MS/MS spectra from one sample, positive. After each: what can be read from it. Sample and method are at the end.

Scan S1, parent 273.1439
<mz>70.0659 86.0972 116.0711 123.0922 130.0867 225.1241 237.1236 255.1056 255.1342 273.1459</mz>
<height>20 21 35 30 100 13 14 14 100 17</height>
<label>"C4H8N+" "C5H12N+" "C5H10NO2+" "C7H11N2+" "C6H12NO2+" "C11H17N2O3+ loss of CH4O2" "C12H17N2O3+ loss of 2 H2O" "" "C12H19N2O4+ loss of H2O" "C12H21N2O5+ (precursor)"</label>
Which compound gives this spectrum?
C12H21N2O5+; most likely C12H20N2O5 as [M+H]+. No structure assigned. Likely class: Carboxylic acids and derivatives. Observed at 329 s.

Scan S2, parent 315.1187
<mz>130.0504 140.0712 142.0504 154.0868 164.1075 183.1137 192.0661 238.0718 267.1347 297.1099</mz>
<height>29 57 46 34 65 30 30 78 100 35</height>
<label>"C5H8NO3+" "C7H10NO2+" "C6H8NO3+" "C8H12NO2+" "C10H14NO+" "C9H15N2O2+" "C10H10NO3+" "C11H12NO5+ loss of C2H7NO2" "" "C13H17N2O6+ loss of H2O"</label>
Best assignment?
Composition C13H19N2O7+; not identified further. Observed at 329 s.

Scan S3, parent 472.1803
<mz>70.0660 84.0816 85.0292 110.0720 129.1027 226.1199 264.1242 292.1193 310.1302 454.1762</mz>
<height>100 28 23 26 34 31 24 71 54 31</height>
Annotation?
Neutral losses: C6H10O5 to 310.1302, C6H12O6 to 292.1193. Fragments with one fitting formula: 129.1027 C6H13N2O+, 110.0720 C5H8N3+, 85.0292 C4H5O2+, 84.0816 C5H10N+. Often a marker: 110.0720 (histidine immonium), 84.0816 (lysine or pipecolate immonium); isomers are possible. No formula scored well. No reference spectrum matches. Observed at 329 s.

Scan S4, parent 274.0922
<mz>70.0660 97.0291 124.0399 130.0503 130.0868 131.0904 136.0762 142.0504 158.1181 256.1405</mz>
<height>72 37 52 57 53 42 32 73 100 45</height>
<label>"C4H8N+" "C5H5O2+" "C6H6NO2+" "C5H8NO3+" "C6H12NO2+" "" "C8H10NO+" "C6H8NO3+" "C8H16NO2+" ""</label>
Identity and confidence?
C11H16NO7+; most likely C11H15NO7 as [M+H]+. No structure assigned. Observed at 330 s.

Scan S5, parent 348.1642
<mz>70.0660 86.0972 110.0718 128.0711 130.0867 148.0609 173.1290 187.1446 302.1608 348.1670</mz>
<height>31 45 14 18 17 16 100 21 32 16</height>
<label>"C4H8N+" "C5H12N+" "" "C6H10NO2+" "C6H12NO2+" "C5H10NO4+" "" "" "C14H24NO6+ loss of CH2O2" "C15H26NO8+ (precursor)"</label>
Best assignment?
Ion formula probably C15H26NO8+. Observed at 330 s.

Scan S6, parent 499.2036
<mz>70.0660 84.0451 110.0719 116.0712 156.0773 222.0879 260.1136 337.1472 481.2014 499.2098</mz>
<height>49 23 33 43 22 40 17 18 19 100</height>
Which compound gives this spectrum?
Fragments with one fitting formula: 156.0773 C6H10N3O2+, 116.0712 C5H10NO2+, 110.0719 C5H8N3+, 84.0451 C4H6NO+, 70.0660 C4H8N+. Often a marker: 110.0719 (histidine immonium), 84.0451 (glutamate or glutamine fragment), 70.0660 (proline immonium); isomers are possible. Formula candidates: C21H31N4O10+ (score 0.14, explains 86%). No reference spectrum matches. Observed at 330 s.

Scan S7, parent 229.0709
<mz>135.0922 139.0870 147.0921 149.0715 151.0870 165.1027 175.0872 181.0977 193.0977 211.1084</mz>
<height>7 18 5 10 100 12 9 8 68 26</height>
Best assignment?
Fragments with one fitting formula: 151.0870 C8H11N2O+. No formula scored well. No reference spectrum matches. Observed at 330 s.

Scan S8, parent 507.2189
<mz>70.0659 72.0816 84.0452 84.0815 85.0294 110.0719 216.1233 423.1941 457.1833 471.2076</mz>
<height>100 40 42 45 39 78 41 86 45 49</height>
<label>"C4H8N+" "C4H10N+" "C4H6NO+" "C5H10N+" "C4H5O2+" "" "C10H18NO4+" "" "C20H29N2O10+ loss of CH6O2" ""</label>
What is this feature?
Ion formula probably C21H35N2O12+. This ion alone may not settle the call. Observed at 330 s.

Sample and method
Source given for the study: cereal vinegar sediment (food)
MS platform: Q Exactive HF-X
Preparation in this study: 100 mg sediment extracted with 80% methanol containing 2-chlorophenylalanine, bead grinding, ultrasonication, centrifugation, 0.22 um filtration. Vanquish UHPLC, HSS T3 column, Q Exactive HF-X, positive mode, DDA HCD.
Study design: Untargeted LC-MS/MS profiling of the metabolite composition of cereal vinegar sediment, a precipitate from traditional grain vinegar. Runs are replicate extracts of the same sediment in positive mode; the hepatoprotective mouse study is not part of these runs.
Extract: 80% methanol
Material: cereal vinegar sediment
Method: positive mode, HSS T3, Q Exactive HF-X
Title: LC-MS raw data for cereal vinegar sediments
